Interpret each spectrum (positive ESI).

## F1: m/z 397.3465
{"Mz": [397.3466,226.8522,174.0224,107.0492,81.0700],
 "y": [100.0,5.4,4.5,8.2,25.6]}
Ion formula probably C28H45O+. Eluted at 575 s.
Peaks: 397.3466 C28H45O+ (precursor) | 107.0492 C7H7O+ | 81.0700 C6H9+
Chance of each structure for C28H44O [M+H]+: CCCCCCC1CCC(C(CC2CC=CCC2)c2ccc(OCC)cc2)CC1 (26%) | campesta-3,5-dien-7-one, CC(C)C(C)CCC(C)C1CCC2C3C(=O)C=C4C=CCCC4(C)C3CCC12C (5%) | other (69%)

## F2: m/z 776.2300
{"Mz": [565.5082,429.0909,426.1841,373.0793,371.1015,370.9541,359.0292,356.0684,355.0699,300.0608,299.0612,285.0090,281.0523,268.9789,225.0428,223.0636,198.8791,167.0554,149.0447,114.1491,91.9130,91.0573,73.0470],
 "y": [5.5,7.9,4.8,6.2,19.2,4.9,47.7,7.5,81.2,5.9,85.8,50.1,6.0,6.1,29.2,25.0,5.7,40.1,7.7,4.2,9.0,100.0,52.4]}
Reads as siloxane background ion. Eluted at 576 s.

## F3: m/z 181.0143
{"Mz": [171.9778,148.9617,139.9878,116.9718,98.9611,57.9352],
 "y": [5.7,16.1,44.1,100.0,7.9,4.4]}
Reads as inorganic or metal-containing ion. Eluted at 578 s.

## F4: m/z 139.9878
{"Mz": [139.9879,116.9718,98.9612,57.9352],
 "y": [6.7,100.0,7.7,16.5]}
Reads as inorganic or metal-containing ion. Eluted at 581 s.

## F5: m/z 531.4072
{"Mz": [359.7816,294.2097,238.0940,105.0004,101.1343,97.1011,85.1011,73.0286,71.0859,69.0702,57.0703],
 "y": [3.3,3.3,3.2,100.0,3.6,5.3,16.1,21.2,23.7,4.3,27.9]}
Likely CCCCCCCCCCCCOC(=O)CCSCCC(=O)OCCCCCCC(O)CCCCC or a close isomer (C30H58O5S, [M+H]+). Class: Carboxylic acids and derivatives. Eluted at 583 s.
Peaks: 105.0004 C3H5O2S+ | 97.1011 C7H13+ | 85.1011 C6H13+ | 73.0286 C3H5O2+ | 71.0859 C5H11+ | 69.0702 C5H9+ | 57.0703 C4H9+
Chance of each structure for C30H58O5S [M+H]+: Didodecyl 3,3'-sulphinylbispropionate, CCCCCCCCCCCCOC(=O)CC[S+]([O-])CCC(=O)OCCCCCCCCCCCC (30%) | CCCCCCCCCCCCOC(=O)CCSCCC(=O)OCCCCCCC(O)CCCCC (5%) | CCCCCCCCCCCCOC(=O)CCSCC(O)C(=O)OCCCCCCCCCCCC (4%) | CC(C)CCCCCCCCCOC(=O)CC[S+]([O-])CCC(=O)OCCCCCCCCCC(C)C (in silico) (3%) | CCCCCCCCCCCCOC(=O)CCSCCC(=O)OCCCCCCCCCCCCO (in silico) (3%) | other (55%)

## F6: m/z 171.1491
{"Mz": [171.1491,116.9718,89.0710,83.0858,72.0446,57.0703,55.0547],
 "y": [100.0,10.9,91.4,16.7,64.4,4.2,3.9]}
Likely formula C9H18N2O ([M+H]+, ion C9H19N2O+). Eluted at 583 s.
Peaks: 171.1491 C9H19N2O+ (precursor) | 89.0710 C3H9N2O+ loss of C6H10 | 83.0858 C6H11+ loss of C3H8N2O | 72.0446 C3H6NO+ loss of C6H13N | 57.0703 C4H9+ loss of C5H10N2O | 55.0547 C4H7+ loss of C5H12N2O
Chance of each structure for C9H18N2O [M+H]+: 3-Cyclohexyl-1,1-dimethylurea, CN(C)C(=O)NC1CCCCC1 (22%) | other (78%)

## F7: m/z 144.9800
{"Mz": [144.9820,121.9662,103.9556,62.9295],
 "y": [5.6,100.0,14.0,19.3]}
Reads as inorganic or metal-containing ion. A better scan would help confirm this. Eluted at 602 s.

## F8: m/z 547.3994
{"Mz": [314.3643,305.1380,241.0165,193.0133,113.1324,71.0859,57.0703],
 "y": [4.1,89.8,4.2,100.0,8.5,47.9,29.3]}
Likely formula C33H54O6 ([M+H]+, ion C33H55O6+). Class: Benzene and substituted derivatives. Eluted at 608 s.
Peaks: 305.1380 C17H21O5+ | 193.0133 C9H5O5+ | 113.1324 C8H17+ | 71.0859 C5H11+ | 57.0703 C4H9+
Chance of each structure for C33H54O6 [M+H]+: Tris(2-ethylhexyl)trimellitate, CCCCC(CC)COC(=O)c1ccc(C(=O)OCC(CC)CCCC)c(C(=O)OCC(CC)CCCC)c1 (30%) | tris(6-methylheptyl) benzene-1,2,4-tricarboxylate, CC(C)CCCCCOC(=O)c1ccc(C(=O)OCCCCCC(C)C)c(C(=O)OCCCCCC(C)C)c1 (12%) | trioctyl benzene-1,2,4-tricarboxylate, CCCCCCCCOC(=O)c1ccc(C(=O)OCCCCCCCC)c(C(=O)OCCCCCCCC)c1 (11%) | tris(2-ethylhexyl) benzene-1,2,3-tricarboxylate, CCCCC(CC)COC(=O)c1cccc(C(=O)OCC(CC)CCCC)c1C(=O)OCC(CC)CCCC (4%) | tris(6-methylheptyl) benzene-1,2,3-tricarboxylate, CC(C)CCCCCOC(=O)c1cccc(C(=O)OCCCCCC(C)C)c1C(=O)OCCCCCC(C)C (4%) | other (39%)

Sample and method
Sample origin: Homo sapiens
Instrument: Q Exactive
Time: waking
Extract: 80% methanol
Material: saliva
Project: SEED - Saliva Dataset
MassIVE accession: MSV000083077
